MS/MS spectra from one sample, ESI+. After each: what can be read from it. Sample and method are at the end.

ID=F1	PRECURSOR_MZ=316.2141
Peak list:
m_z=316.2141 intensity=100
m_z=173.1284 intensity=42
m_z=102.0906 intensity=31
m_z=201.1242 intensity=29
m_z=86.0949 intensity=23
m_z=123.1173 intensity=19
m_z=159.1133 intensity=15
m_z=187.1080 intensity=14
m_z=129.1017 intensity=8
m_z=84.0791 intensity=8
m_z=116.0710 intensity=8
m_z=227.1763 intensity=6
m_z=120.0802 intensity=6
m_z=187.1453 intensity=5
Ion formula probably C16H30NO5+. A better scan would help confirm this. It comes off at 2.2 min.

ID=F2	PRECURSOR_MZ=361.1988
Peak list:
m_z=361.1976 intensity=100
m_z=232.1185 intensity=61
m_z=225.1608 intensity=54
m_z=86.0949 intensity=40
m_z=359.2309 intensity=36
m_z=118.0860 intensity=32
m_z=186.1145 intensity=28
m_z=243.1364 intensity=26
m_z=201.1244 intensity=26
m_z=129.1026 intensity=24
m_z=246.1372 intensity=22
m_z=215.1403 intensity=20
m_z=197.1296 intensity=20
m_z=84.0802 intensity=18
Ion formula probably C16H29N2O7+. A better scan would help confirm this. It comes off at 2.2 min.
Fragment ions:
- m/z 84.0802 C5H10N+
- m/z 118.0860 C5H12NO2+
- m/z 129.1026 C6H13N2O+
- m/z 186.1145 C12H14N2+•
- m/z 197.1296 C10H17N2O2+
- m/z 201.1244 C9H17N2O3+
- m/z 215.1403 C10H19N2O3+
- m/z 225.1608 C12H21N2O2+
- m/z 232.1185 C10H18NO5+
- m/z 246.1372 C14H18N2O2+•
- m/z 361.1976 precursor

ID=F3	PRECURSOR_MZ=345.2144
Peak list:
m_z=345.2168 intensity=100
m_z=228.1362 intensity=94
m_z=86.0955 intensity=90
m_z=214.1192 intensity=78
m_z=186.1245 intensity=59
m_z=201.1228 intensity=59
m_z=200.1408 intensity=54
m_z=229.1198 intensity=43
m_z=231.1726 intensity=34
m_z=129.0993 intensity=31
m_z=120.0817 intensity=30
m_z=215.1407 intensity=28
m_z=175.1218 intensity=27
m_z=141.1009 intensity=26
Ranked ion formulas (unconfirmed): C15H29N4O5+ (score 0.86, explains 84%). The first would be C15H28N4O5 as [M+H]+. If C15H29N4O5+: fragment formulas: 229.1198 C10H17N2O4+, 214.1192 C9H16N3O3+, 201.1228 C9H17N2O3+, 186.1245 C8H16N3O2+, 175.1218 C11H15N2+, 120.0817 C8H10N+, 86.0955 C5H12N+. It comes off at 2.2 min.

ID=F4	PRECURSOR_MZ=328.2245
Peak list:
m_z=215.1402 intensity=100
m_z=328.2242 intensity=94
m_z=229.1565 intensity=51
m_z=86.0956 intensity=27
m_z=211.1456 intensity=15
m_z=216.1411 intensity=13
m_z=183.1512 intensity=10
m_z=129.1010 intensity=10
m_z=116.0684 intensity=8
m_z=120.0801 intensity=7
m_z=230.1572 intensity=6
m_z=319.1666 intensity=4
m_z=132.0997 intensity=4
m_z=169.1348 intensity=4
[M+H]+ of C16H29N3O4; a weak lead is Ile-Pro-Val, CCC(C)C(N)C(=O)N1CCCC1C(=O)NC(C(=O)O)C(C)C or something close to it. It comes off at 2.2 min.
Fragment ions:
- m/z 86.0956 C5H12N+
- m/z 120.0801 C8H10N+
- m/z 129.1010 C6H13N2O+
- m/z 215.1402 C10H19N2O3+
- m/z 229.1565 C14H19N3+•
- m/z 328.2242 precursor
Candidates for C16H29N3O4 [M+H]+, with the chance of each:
- 0.24 CCC(C)C(NC(=O)C1CCCN1C(=O)C(N)C(C)C)C(=O)O
- 0.17 Diprotin B, CC(C)CC(NC(=O)C1CCCN1C(=O)C(N)C(C)C)C(=O)O
- 0.07 Ile-Pro-Val, CCC(C)C(N)C(=O)N1CCCC1C(=O)NC(C(=O)O)C(C)C
- 0.52 none of these

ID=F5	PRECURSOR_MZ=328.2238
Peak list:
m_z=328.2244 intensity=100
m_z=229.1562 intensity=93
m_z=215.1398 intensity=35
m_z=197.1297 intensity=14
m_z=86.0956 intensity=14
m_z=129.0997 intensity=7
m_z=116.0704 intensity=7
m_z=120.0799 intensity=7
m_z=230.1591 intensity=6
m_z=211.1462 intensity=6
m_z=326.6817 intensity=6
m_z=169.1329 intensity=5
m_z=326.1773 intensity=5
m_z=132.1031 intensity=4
[M+H]+ of C16H29N3O4; a weak lead is Ile-Pro-Val, CCC(C)C(N)C(=O)N1CCCC1C(=O)NC(C(=O)O)C(C)C or something close to it. It comes off at 2.3 min.
Fragment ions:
- m/z 86.0956 C5H12N+
- m/z 116.0704 C5H10NO2+
- m/z 120.0799 C8H10N+
- m/z 169.1329 C9H17N2O+
- m/z 197.1297 C10H17N2O2+
- m/z 215.1398 C10H19N2O3+
- m/z 229.1562 C11H21N2O3+
- m/z 328.2244 precursor
Candidates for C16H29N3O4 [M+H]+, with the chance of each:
- 0.24 CCC(C)C(NC(=O)C1CCCN1C(=O)C(N)C(C)C)C(=O)O
- 0.17 Diprotin B, CC(C)CC(NC(=O)C1CCCN1C(=O)C(N)C(C)C)C(=O)O
- 0.07 Ile-Pro-Val, CCC(C)C(N)C(=O)N1CCCC1C(=O)NC(C(=O)O)C(C)C
- 0.52 none of these

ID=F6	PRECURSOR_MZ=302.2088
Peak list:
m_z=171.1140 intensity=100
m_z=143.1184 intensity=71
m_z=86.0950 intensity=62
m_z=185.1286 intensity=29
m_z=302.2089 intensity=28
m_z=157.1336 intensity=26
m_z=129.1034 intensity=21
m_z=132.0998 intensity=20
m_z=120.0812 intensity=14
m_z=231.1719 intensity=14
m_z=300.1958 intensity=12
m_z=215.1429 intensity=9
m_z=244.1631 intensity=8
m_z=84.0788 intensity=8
Composition C14H28N3O4+; not identified further. A better scan would help confirm this. It comes off at 2.2 min.

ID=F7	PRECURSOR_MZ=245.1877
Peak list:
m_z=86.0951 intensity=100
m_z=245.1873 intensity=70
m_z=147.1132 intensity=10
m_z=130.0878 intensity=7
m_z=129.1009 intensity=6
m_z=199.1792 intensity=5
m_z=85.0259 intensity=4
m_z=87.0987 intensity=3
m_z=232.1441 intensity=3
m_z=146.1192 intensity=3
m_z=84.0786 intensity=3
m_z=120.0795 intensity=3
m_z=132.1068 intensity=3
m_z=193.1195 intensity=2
Composition C12H25N2O3+; not identified further. A better scan would help confirm this. It comes off at 2.2 min.

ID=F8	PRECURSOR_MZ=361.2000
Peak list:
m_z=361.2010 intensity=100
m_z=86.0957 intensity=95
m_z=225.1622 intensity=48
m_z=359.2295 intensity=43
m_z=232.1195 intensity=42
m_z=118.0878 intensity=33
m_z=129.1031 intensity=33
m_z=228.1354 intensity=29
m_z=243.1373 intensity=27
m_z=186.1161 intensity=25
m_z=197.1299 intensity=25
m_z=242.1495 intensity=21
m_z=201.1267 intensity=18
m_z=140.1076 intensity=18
Small ions: 140.1076 C8H14NO+, 129.1031 C6H13N2O+, 86.0957 C5H12N+. Possible markers: 86.0957 (leucine or isoleucine immonium). It comes off at 2.2 min.

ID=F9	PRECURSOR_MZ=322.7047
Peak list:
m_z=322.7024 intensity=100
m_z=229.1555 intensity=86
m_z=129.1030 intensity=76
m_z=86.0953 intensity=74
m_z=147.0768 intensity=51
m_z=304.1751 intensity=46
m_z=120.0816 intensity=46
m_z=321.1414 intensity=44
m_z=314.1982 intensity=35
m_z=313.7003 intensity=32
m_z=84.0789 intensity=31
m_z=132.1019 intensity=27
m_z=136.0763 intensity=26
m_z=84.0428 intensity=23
Small ions: 120.0816 C8H10N+, 86.0953 C5H12N+. Possible markers: 120.0816 (phenylalanine immonium), 86.0953 (leucine or isoleucine immonium). It comes off at 2.3 min.

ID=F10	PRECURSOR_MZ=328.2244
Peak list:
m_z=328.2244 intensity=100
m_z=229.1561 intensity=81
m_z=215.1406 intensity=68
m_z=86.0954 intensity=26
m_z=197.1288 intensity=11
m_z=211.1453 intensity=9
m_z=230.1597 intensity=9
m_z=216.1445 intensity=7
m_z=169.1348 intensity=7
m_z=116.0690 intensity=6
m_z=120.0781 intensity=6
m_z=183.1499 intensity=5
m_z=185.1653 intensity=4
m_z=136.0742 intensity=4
[M+H]+ of C16H29N3O4; a weak lead is Ile-Pro-Val, CCC(C)C(N)C(=O)N1CCCC1C(=O)NC(C(=O)O)C(C)C or something close to it. It comes off at 2.3 min.
Fragment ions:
- m/z 86.0954 C5H12N+
- m/z 183.1499 C10H19N2O+
- m/z 185.1653 C10H21N2O+
- m/z 197.1288 C10H17N2O2+
- m/z 211.1453 C11H19N2O2+
- m/z 215.1406 C13H17N3+•
- m/z 229.1561 C11H21N2O3+
- m/z 328.2244 precursor
Candidates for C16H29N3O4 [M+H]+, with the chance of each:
- 0.24 CCC(C)C(NC(=O)C1CCCN1C(=O)C(N)C(C)C)C(=O)O
- 0.17 Diprotin B, CC(C)CC(NC(=O)C1CCCN1C(=O)C(N)C(C)C)C(=O)O
- 0.07 Ile-Pro-Val, CCC(C)C(N)C(=O)N1CCCC1C(=O)NC(C(=O)O)C(C)C
- 0.52 none of these

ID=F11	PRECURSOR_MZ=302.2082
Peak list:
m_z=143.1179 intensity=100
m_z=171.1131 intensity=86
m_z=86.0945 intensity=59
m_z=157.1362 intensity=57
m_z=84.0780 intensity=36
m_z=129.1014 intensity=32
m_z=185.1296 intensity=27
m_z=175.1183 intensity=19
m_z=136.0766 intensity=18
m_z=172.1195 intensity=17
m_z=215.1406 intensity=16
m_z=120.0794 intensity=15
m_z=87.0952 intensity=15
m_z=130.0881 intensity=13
Likely formula C14H27N3O4 ([M+H]+, ion C14H28N3O4+). A better scan would help confirm this. It comes off at 2.2 min.
Fragment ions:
- m/z 129.1014 C6H13N2O+
- m/z 136.0766 C8H10NO+
- m/z 143.1179 C7H15N2O+
- m/z 171.1131 C8H15N2O2+
- m/z 185.1296 C9H17N2O2+
- m/z 215.1406 C13H17N3+•

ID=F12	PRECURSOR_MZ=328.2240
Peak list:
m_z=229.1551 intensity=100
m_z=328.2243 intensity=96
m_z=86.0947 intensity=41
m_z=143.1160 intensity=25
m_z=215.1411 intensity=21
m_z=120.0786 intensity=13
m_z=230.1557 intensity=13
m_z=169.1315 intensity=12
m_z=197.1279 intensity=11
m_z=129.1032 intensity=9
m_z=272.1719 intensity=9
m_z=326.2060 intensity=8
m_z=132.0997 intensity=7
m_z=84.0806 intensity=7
[M+H]+ of C16H29N3O4; a weak lead is Ile-Pro-Val, CCC(C)C(N)C(=O)N1CCCC1C(=O)NC(C(=O)O)C(C)C or something close to it. It comes off at 2.3 min.
Fragment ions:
- m/z 84.0806 C5H10N+
- m/z 129.1032 C6H13N2O+
- m/z 197.1279 C10H17N2O2+
- m/z 215.1411 C13H17N3+•
- m/z 229.1551 C11H21N2O3+
- m/z 328.2243 precursor
Candidates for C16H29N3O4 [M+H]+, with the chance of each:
- 0.24 CCC(C)C(NC(=O)C1CCCN1C(=O)C(N)C(C)C)C(=O)O
- 0.17 Diprotin B, CC(C)CC(NC(=O)C1CCCN1C(=O)C(N)C(C)C)C(=O)O
- 0.07 Ile-Pro-Val, CCC(C)C(N)C(=O)N1CCCC1C(=O)NC(C(=O)O)C(C)C
- 0.52 none of these

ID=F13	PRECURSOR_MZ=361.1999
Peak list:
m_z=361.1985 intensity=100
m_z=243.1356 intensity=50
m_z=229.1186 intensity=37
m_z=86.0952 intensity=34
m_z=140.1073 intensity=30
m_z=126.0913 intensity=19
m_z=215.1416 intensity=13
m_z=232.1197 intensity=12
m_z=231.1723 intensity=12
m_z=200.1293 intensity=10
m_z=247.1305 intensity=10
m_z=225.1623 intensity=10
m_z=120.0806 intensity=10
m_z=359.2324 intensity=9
Ion formula probably C16H29N2O7+. A better scan would help confirm this. It comes off at 2.3 min.
Fragment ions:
- m/z 86.0952 C5H12N+
- m/z 120.0806 C8H10N+
- m/z 126.0913 C7H12NO+
- m/z 140.1073 C8H14NO+
- m/z 200.1293 C10H18NO3+
- m/z 215.1416 C15H19O+
- m/z 229.1186 C10H17N2O4+
- m/z 232.1197 C13H16N2O2+•
- m/z 247.1305 C10H19N2O5+
- m/z 361.1985 precursor

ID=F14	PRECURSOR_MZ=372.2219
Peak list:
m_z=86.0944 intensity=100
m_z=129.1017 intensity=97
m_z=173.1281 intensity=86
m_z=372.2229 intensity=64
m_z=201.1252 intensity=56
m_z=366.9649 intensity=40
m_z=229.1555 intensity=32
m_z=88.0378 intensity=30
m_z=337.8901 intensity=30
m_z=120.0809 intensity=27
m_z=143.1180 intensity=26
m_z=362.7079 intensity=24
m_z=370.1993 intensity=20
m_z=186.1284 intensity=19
Small ions: 120.0809 C8H10N+. Possible markers: 120.0809 (phenylalanine immonium). It comes off at 2.2 min.

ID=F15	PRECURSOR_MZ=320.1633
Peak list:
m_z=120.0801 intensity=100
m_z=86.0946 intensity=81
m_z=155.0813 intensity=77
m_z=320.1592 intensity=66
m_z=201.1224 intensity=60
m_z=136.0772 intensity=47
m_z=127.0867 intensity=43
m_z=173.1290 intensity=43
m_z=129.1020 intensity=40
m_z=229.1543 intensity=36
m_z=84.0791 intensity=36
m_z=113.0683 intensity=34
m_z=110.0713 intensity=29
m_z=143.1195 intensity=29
Ion formula probably C16H22N3O4+. A better scan would help confirm this. It comes off at 2.3 min.
Fragment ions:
- m/z 110.0713 C5H8N3+
- m/z 120.0801 C8H10N+
- m/z 127.0867 C6H11N2O+
- m/z 129.1020 C6H13N2O+
- m/z 155.0813 C7H11N2O2+
- m/z 173.1290 C8H17N2O2+
- m/z 201.1224 C9H17N2O3+
- m/z 320.1592 precursor
Candidates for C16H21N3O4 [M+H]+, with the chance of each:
- 0.05 Gly-Phe-Pro, NCC(=O)NC(Cc1ccccc1)C(=O)N1CCCC1C(=O)O
- 0.05 Gly-Pro-Phe, NCC(=O)N1CCCC1C(=O)NC(Cc1ccccc1)C(=O)O
- 0.90 none of these

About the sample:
Species: Mus musculus
Mass spectrometer: maXis
Preparation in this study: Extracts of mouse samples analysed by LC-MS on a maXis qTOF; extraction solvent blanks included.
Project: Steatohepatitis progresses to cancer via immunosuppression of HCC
Tags: HCC, NAFLD, NASH
